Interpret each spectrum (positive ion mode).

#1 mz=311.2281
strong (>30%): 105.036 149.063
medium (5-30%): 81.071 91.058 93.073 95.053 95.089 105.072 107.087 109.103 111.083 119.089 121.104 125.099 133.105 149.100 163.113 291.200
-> Fragments with one fitting formula: 109.103 C8H13+, 107.087 C8H11+, 81.071 C6H9+. Retention time: 5.6 min.

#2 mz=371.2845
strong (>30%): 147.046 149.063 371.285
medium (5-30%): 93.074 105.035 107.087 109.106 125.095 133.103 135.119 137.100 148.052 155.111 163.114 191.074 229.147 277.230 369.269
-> Fragments with one fitting formula: 107.087 C8H11+. Retention time: 5.6 min.

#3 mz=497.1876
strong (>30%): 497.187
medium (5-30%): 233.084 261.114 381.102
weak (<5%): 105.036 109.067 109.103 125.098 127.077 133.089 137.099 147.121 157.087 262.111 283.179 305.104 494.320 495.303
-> Fragments with one fitting formula: 125.098 C8H13O+. Retention time: 5.7 min.

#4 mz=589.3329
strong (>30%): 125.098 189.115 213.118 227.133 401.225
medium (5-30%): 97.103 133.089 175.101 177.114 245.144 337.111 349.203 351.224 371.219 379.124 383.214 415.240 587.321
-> Fragments with one fitting formula: 97.103 C7H13+. Retention time: 5.7 min.

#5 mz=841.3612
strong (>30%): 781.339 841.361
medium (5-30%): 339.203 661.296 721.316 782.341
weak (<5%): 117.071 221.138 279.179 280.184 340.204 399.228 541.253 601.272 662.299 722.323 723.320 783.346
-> Neutral losses: C2H4O2 to 781.339, C6H12O6 to 661.296. Retention time: 5.7 min.

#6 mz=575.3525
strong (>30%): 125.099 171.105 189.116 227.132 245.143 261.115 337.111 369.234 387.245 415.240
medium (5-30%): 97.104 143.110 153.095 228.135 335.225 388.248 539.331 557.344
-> Formula candidates: C35H47N2O5+ (score 0.20, explains 82%). Neutral losses: H2O to 557.344, 2 H2O to 539.331. Retention time: 5.7 min.

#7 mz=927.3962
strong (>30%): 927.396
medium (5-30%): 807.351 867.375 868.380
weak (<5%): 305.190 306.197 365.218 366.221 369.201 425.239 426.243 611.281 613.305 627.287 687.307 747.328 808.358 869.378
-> Neutral losses: C2H4O2 to 867.375, C6H12O6 to 747.328. Retention time: 5.9 min.

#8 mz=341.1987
strong (>30%): 105.035 [C7H5O+] 163.078
medium (5-30%): 109.102 [C8H13+] 137.097 [C9H13O+] 341.200 [C18H29O6+ precursor]
weak (<5%): 91.055 95.086 [C7H11+] 105.070 106.040 119.086 [C9H11+] 133.106 149.059 [C9H9O2+ loss of C9H20O4] 155.112 164.080 179.105 245.073 247.089 285.128
-> Tentative composition C18H29O6+. The call may need more than this one scan. Retention time: 6.0 min.

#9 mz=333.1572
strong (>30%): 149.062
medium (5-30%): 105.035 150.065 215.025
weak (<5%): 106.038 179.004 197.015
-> Formula candidates: C14H26N2O5P+ (score 0.19, explains 84%). Retention time: 6.0 min.

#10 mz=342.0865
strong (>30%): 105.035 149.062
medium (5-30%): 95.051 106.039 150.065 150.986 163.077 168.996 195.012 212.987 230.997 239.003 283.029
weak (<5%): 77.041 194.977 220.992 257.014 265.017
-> Unknown. Retention time: 6.0 min.

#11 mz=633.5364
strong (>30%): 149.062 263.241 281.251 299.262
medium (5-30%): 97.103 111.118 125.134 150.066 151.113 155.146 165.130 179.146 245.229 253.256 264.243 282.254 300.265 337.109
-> Tentative composition C36H73O8+. A better scan would help confirm this. Some main peaks are unassigned, so the spectrum may be mixed. Retention time: 6.1 min.

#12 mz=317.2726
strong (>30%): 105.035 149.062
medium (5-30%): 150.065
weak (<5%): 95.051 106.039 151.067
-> The ion is C18H37O4+. A better scan would help confirm this. Some main peaks are unassigned, so the spectrum may be mixed. Retention time: 6.1 min.

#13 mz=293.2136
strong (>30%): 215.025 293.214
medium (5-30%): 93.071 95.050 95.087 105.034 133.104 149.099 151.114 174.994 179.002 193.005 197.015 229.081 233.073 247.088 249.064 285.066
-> Tentative composition C18H29O3+. A better scan would help confirm this. Retention time: 6.3 min.

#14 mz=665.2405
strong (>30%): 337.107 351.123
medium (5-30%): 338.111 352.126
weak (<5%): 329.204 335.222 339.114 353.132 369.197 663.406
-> Formula candidates: C27H41N2O17+ (score 0.08, explains 97%). Retention time: 6.4 min.

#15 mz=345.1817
strong (>30%): 105.035 [C7H5O+] 163.076 [C10H11O2+ loss of C5H20NaO3P] 345.181 [C15H31NaO5P+ precursor]
medium (5-30%): 106.038 164.080 233.055 [C7H15NaO5P+ loss of C8H16] 289.119 [C11H23NaO5P+ loss of C4H8]
weak (<5%): 107.086 158.991 215.047
-> Ion C15H31NaO5P+, likely [M+Na]+ of C15H31O5P; structure open. Likely class: Organic phosphonic acids and derivatives. A better scan would help confirm this. Retention time: 6.5 min.
Ranked candidates for C15H31O5P [M+Na]+: butyl 3-dibutoxyphosphorylpropanoate, CCCCOC(=O)CCP(=O)(OCCCC)OCCCC (33%); butyl 2-dibutoxyphosphorylpropanoate, CCCCOC(=O)C(C)P(=O)(OCCCC)OCCCC (5%); something else (62%)

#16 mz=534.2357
strong (>30%): 149.061 [C9H9O2+]
medium (5-30%): 105.034 [C7H5O+] 150.064 193.087 [C11H13O3+] 531.362
weak (<5%): 95.086 113.062 125.099 127.112 153.090 194.087 227.126 261.109 263.121 351.149 531.324 532.299 532.365
-> Ion C27H36NO10+, likely [M+NH4]+ of C27H32O10; structure open. Likely class: Benzene and substituted derivatives. A better scan would help confirm this. Retention time: 6.5 min.
Ranked candidates for C27H32O10 [M+NH4]+: O=C(CCCC(=O)OCCOCCOC(=O)c1ccccc1)OCCOCCOC(=O)c1ccccc1 (in silico) (13%); CC(CC(=O)OCCOCCOC(=O)c1ccccc1)C(=O)OCCOCCOC(=O)c1ccccc1 (in silico) (3%); something else (84%)

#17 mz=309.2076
strong (>30%): 165.092 [C10H13O2+ loss of C8H16O2] 193.124 [C12H17O2+ loss of C6H12O2] 247.206 [C17H27O+ loss of CH2O3]
medium (5-30%): 81.072 83.087 [C6H11+] 91.057 105.037 107.089 123.046 [C7H7O2+ loss of C11H22O2] 135.114 149.060 [C9H9O2+ loss of C9H20O2] 149.098 163.078 166.096 167.110 179.105 [C11H15O2+ loss of C7H14O2] 180.114 192.141
-> Tentative composition C18H29O4+. Retention time: 6.5 min.

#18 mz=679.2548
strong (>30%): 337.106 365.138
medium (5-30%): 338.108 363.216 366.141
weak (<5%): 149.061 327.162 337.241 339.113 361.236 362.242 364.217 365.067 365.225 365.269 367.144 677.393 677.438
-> Ion C38H40NaO10+, likely [2M+Na]+ of C19H20O5; structure open. This ion alone may not settle the call. Retention time: 6.5 min.

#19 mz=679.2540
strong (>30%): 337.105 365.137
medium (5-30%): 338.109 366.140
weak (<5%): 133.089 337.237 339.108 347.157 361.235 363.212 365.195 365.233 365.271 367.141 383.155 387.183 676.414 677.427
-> Tentative composition C38H40NaO10+. This ion alone may not settle the call. Retention time: 6.6 min.

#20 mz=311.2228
strong (>30%): 105.034 [C7H5O+] 149.060 [C9H9O2+ loss of C9H22O2]
medium (5-30%): 111.044 [C6H7O2+] 125.060 [C7H9O2+ loss of C11H22O2] 139.077 [C8H11O2+ loss of C10H20O2] 165.090 [C10H13O2+ loss of C8H18O2] 197.014 215.022
weak (<5%): 79.056 95.083 97.065 [C6H9O+] 112.049 135.080 [C9H11O+ loss of C9H20O3] 145.103 149.131 181.086 183.141 293.212 [C18H29O3+ loss of H2O]
-> Tentative composition C18H31O4+. A better scan would help confirm this. Retention time: 6.6 min.

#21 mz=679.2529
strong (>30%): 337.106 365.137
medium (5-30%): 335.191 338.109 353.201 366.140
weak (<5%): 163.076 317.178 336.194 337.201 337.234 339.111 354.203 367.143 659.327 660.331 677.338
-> Tentative composition C38H40NaO10+. This ion alone may not settle the call. Retention time: 6.6 min.

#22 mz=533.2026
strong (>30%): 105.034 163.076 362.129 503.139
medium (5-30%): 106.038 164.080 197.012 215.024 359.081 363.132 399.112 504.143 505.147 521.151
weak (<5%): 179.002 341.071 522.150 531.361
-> Tentative composition C26H26FN8O4+. The call may need more than this one scan. Retention time: 6.6 min.
Ranked candidates for C26H25FN8O4 [M+H]+: C#CCN(Cc1cc2c(=O)[nH]c(C)nc2cc1C)c1ccc(C(=O)NC(CCc2nn[nH]n2)C(=O)O)c(F)c1 (57%); something else (43%)

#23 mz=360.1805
strong (>30%): 105.034 [C7H5O+] 163.076 [C10H11O2+ loss of C10H15NO3]
medium (5-30%): 106.037 164.080
weak (<5%): 109.065 149.062 197.008 215.023 245.071 264.269 282.281
-> Tentatively Di(propylene glycol) dibenzoate, CC(COCC(C)OC(=O)c1ccccc1)OC(=O)c1ccccc1 (C20H22O5, [M+NH4]+). Likely class: Benzene and substituted derivatives. Retention time: 6.7 min.
Ranked candidates for C20H22O5 [M+NH4]+: Di(propylene glycol) dibenzoate, CC(COCC(C)OC(=O)c1ccccc1)OC(=O)c1ccccc1 (63%); 2-(2-benzoyloxypropoxy)propyl benzoate, CC(COC(=O)c1ccccc1)OCC(C)OC(=O)c1ccccc1 (14%); 2-(1-benzoyloxypropan-2-yloxy)propyl benzoate, CC(COC(=O)c1ccccc1)OC(C)COC(=O)c1ccccc1 (6%); 3-(3-benzoyloxypropoxy)propyl benzoate, O=C(OCCCOCCCOC(=O)c1ccccc1)c1ccccc1 (4%); something else (13%)

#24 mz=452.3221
strong (>30%): 155.071 [C8H11O3+] 163.133 [C8H19O3+]
medium (5-30%): 89.061 [C4H9O2+] 101.097 [C6H13O+] 105.033 [C7H5O+] 107.072 [C4H11O3+] 111.046 [C6H7O2+] 145.123 [C8H17O2+] 149.057 156.074 157.086 [C8H13O3+] 163.076 [C10H11O2+] 173.082 [C8H13O4+] 217.108 [C10H17O5+] 255.161 295.074 317.195 331.151
-> [M+NH4]+ of C22H42O8; a weak lead is Bis[2-(2-butoxyethoxy)ethyl] hexandioate, CCCCOCCOCCOC(=O)CCCCC(=O)OCCOCCOCCCC or something close to it. Retention time: 6.7 min.
Ranked candidates for C22H42O8 [M+NH4]+: Bis[2-(2-butoxyethoxy)ethyl] hexandioate, CCCCOCCOCCOC(=O)CCCCC(=O)OCCOCCOCCCC (32%); something else (68%)

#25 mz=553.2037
strong (>30%): 149.060 [C9H9O2+] 553.204 [C28H34NaO10+ precursor]
medium (5-30%): 105.035 [C7H5O+] 150.063 163.076 [C10H11O2+] 193.086 333.094 334.096
weak (<5%): 109.099 125.094 155.109 163.111 164.082 194.092 233.081 293.207 431.166 551.319
-> Ion C28H34NaO10+, likely [M+Na]+ of C28H34O10; structure open. Retention time: 6.7 min.
Ranked candidates for C28H34O10 [M+Na]+: bis[2-(2-benzoyloxyethoxy)ethyl] hexanedioate, O=C(CCCCC(=O)OCCOCCOC(=O)c1ccccc1)OCCOCCOC(=O)c1ccccc1 (30%); something else (70%)

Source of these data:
Species: Homo sapiens
MS platform: maXis
Preparation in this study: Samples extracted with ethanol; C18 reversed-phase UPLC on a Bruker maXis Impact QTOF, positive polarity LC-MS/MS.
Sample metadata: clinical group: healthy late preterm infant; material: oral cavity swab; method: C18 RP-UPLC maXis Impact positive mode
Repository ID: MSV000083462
